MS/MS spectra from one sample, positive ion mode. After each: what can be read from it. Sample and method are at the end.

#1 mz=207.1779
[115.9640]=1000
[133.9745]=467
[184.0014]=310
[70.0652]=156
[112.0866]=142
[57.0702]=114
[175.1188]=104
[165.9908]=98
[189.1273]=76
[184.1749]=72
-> No formula scored well. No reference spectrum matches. Observed at 13.5 min.

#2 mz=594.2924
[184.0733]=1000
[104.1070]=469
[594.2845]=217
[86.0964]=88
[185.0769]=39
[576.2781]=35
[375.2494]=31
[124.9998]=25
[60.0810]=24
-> Low-mass fragments fit 104.1070 C5H14NO+, 86.0964 C5H12N+. Often a marker: 104.1070 (choline); isomers are possible. No formula scored well. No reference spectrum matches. Observed at 13.7 min.

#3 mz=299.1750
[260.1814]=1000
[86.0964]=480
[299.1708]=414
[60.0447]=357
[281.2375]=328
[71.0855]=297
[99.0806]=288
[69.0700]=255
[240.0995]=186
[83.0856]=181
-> Low-mass fragments fit 99.0806 C6H11O+, 86.0964 C5H12N+, 83.0856 C6H11+, 71.0855 C5H11+, 69.0700 C5H9+, 60.0447 C2H6NO+. No formula scored well. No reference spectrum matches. Observed at 13.6 min.

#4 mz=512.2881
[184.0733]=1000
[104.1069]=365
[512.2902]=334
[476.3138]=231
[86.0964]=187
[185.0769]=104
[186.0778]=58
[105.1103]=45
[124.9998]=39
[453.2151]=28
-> Low-mass fragments fit 104.1069 C5H14NO+, 86.0964 C5H12N+. Often a marker: 104.1069 (choline); isomers are possible. No formula scored well. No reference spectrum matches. Observed at 13.7 min.

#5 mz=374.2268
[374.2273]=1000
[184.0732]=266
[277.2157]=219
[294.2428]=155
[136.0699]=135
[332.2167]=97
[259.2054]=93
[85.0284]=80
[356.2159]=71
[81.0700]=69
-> Neutral losses: H2O to 356.2159, C2H2O to 332.2167. Low-mass fragments fit 85.0284 C4H5O2+, 81.0700 C6H9+. No formula scored well. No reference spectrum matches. Observed at 13.7 min.

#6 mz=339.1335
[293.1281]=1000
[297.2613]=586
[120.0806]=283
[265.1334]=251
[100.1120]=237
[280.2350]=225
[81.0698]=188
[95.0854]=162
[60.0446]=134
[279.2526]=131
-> Ion C19H19N2O4+, likely [M+H]+ of C19H18N2O4; structure open. Observed at 13.5 min.
Peak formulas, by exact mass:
  m/z 293.1281 C18H17N2O2+ loss of CH2O2
  m/z 265.1334 C17H17N2O+ loss of C2H2O3
  m/z 120.0806 C8H10N+
  m/z 95.0854 C7H11+
  m/z 81.0698 C6H9+
  m/z 60.0446 C2H6NO+
Ranked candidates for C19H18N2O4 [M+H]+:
  O=C(O)C(Cc1ccccc1)N1C(=O)NC(Cc2ccccc2)C1=O: 22%
  something else: 78%

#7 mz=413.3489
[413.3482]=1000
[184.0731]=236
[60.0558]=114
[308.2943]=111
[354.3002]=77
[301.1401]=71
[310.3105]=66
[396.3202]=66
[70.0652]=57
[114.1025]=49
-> Low-mass fragments fit 114.1025 C5H12N3+, 70.0652 C4H8N+. Often a marker: 70.0652 (proline immonium); isomers are possible. No formula scored well. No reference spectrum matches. Observed at 13.5 min.

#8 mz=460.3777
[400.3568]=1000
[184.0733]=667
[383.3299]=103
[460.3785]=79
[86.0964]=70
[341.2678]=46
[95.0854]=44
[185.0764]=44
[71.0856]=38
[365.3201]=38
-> Neutral losses: C2H4O2 to 400.3568. Low-mass fragments fit 86.0964 C5H12N+. No formula scored well. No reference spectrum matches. Observed at 13.7 min.

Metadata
Source: Homo sapiens
Run details: method: LC-MS/MS positive, data-dependent MS2 setting IE1; material: serum
Data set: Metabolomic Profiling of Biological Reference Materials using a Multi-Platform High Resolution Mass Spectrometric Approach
